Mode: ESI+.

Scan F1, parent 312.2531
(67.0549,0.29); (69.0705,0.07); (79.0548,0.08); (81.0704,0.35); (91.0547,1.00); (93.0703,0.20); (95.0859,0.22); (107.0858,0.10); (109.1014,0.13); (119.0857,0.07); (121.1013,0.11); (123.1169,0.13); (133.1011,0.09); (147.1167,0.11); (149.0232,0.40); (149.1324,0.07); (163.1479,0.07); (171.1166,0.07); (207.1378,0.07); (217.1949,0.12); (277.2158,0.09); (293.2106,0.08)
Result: Low-mass fragments fit 163.1479 C12H19+, 149.1324 C11H17+, 123.1169 C9H15+, 109.1014 C8H13+, 107.0858 C8H11+. Retention 3018 s.

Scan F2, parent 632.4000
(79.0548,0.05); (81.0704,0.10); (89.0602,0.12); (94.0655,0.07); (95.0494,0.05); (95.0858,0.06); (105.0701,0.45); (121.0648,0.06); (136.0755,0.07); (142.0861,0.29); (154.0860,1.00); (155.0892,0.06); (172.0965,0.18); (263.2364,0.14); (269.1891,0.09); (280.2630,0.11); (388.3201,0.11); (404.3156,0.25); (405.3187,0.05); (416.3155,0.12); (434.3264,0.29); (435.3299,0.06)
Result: Low-mass fragments fit 172.0965 C8H14NO3+, 154.0860 C8H12NO2+, 142.0861 C7H12NO2+, 136.0755 C8H10NO+, 121.0648 C8H9O+, 105.0701 C8H9+, 95.0858 C7H11+, 95.0494 C6H7O+. Retention 3019 s.

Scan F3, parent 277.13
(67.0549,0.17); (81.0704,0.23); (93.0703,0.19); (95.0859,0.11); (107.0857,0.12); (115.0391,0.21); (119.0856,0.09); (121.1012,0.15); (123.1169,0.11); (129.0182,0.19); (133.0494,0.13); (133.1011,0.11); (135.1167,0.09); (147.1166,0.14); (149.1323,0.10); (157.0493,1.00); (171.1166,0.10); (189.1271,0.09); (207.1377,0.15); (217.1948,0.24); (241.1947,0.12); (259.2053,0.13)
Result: Low-mass fragments fit 171.1166 C13H15+, 147.1166 C11H15+, 135.1167 C10H15+, 133.1011 C10H13+, 133.0494 C5H9O4+, 129.0182 C5H5O4+, 123.1169 C9H15+, 119.0856 C9H11+, 115.0391 C5H7O3+, 107.0857 C8H11+, 95.0859 C7H11+, 93.0703 C7H9+. Retention 3020 s.

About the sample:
Organism or sample type: Aspergillus wentii
Acquired on: Q Exactive
Title: FAC-MS A terreus
MassIVE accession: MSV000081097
